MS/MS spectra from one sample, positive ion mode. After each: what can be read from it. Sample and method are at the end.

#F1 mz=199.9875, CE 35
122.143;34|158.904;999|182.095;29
Likely inorganic or metal-containing ion. (p = 0.65) The spectrum may be mixed. RT = 8.1 min

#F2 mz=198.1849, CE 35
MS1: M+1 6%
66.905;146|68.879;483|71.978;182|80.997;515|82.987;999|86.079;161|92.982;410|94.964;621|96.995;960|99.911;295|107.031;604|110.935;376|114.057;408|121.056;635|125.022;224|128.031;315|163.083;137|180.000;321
Tentative composition C12H24NO+. Much of the strong signal is not assigned to this ion. RT = 8.2 min

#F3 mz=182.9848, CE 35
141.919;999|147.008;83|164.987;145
Likely inorganic or metal-containing ion. (p = 0.65) The spectrum may be mixed. RT = 8.2 min

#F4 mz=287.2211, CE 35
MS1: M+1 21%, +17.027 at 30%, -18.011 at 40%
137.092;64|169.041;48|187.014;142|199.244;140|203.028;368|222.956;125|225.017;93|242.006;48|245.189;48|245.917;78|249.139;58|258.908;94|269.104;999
Tentative composition C16H31O4+. A better scan would help confirm this. Much of the strong signal is not assigned to this ion. RT = 8.2 min

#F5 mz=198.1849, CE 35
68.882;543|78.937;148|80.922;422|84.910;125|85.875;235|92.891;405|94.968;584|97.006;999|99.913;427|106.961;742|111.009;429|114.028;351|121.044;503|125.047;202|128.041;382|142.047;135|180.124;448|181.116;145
Tentative composition C12H24NO+. Much of the strong signal is not assigned to this ion. The spectrum may be mixed. RT = 8.3 min

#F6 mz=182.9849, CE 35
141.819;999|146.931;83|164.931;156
Likely inorganic or metal-containing ion. (p = 0.65) The spectrum may be mixed. RT = 8.3 min

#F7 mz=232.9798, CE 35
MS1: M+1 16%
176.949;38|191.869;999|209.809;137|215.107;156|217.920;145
Likely inorganic or metal-containing ion. A better scan would help confirm this. (p = 0.78). RT = 8.4 min

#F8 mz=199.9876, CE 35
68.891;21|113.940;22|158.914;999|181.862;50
Likely inorganic or metal-containing ion. (p = 0.65). RT = 8.5 min

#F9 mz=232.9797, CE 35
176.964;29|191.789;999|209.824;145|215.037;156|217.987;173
Likely inorganic or metal-containing ion. A better scan would help confirm this. (p = 0.78). RT = 8.5 min

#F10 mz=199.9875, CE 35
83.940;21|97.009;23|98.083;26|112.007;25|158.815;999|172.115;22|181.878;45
Likely inorganic or metal-containing ion. (p = 0.65). RT = 8.6 min

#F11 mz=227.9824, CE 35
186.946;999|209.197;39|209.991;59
Likely inorganic or metal-containing ion. A better scan would help confirm this. (p = 0.78). RT = 8.7 min

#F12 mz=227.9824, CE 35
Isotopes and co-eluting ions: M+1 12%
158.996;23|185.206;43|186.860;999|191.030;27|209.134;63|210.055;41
Likely inorganic or metal-containing ion. A better scan would help confirm this. (p = 0.78). RT = 8.7 min

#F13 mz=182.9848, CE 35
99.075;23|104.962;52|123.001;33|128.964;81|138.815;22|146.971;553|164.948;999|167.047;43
Likely inorganic or metal-containing ion. A better scan would help confirm this. (p = 0.78) The spectrum may be mixed. RT = 8.7 min

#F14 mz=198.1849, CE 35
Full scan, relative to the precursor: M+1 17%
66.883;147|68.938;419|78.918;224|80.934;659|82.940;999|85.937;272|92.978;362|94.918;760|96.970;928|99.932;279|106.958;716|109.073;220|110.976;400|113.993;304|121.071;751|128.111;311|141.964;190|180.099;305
Tentative composition C12H24NO+. Much of the strong signal is not assigned to this ion. RT = 8.7 min

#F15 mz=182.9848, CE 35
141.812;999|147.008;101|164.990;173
Likely inorganic or metal-containing ion. A better scan would help confirm this. (p = 0.78) The spectrum may be mixed. RT = 8.8 min

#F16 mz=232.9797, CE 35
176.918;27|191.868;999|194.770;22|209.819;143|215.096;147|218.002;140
Likely inorganic or metal-containing ion. (p = 0.65). RT = 8.9 min

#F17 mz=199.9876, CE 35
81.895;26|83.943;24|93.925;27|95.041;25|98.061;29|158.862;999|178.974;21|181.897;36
Likely inorganic or metal-containing ion. (p = 0.65). RT = 9.0 min

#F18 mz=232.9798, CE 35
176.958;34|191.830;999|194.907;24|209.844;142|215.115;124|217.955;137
Likely inorganic or metal-containing ion. (p = 0.80). RT = 9.0 min

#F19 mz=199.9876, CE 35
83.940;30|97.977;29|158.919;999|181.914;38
Likely inorganic or metal-containing ion. (p = 0.65) The spectrum may be mixed. RT = 9.1 min

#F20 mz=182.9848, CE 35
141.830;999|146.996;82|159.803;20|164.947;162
Likely inorganic or metal-containing ion. (p = 0.65) The spectrum may be mixed. RT = 9.1 min

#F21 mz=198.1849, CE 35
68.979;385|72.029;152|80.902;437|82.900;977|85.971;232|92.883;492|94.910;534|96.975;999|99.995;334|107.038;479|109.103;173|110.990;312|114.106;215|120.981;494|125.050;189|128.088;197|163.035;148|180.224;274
Tentative composition C12H24NO+. Much of the strong signal is not assigned to this ion. The spectrum may be mixed. RT = 9.2 min

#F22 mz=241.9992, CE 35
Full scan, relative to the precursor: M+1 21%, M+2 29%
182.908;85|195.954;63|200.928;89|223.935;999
Likely inorganic or metal-containing ion. A better scan would help confirm this. (p = 0.78). RT = 9.2 min

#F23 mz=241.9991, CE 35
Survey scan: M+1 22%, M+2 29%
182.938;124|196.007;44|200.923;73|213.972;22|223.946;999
Likely inorganic or metal-containing ion. (p = 0.65). RT = 9.3 min

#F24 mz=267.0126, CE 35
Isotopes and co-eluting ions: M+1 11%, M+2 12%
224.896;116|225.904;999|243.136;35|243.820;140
Likely inorganic or metal-containing ion. (p = 0.65). RT = 9.3 min

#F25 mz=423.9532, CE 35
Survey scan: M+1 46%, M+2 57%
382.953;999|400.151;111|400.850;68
Likely inorganic or metal-containing ion. (p = 0.65). RT = 9.3 min

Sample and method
Listed for the study as a whole: Petroselinum crispum, blank sample
Mass spectrometer: LTQ-FT (Thermo Fisher Scientific)
Sample metadata: cultivar: Paramount; treatment: cultivation shelf grown, 34S labeled; organism: Petroselinum crispum; tissue: root
Title: LC-MS analysis of parsley
Accession: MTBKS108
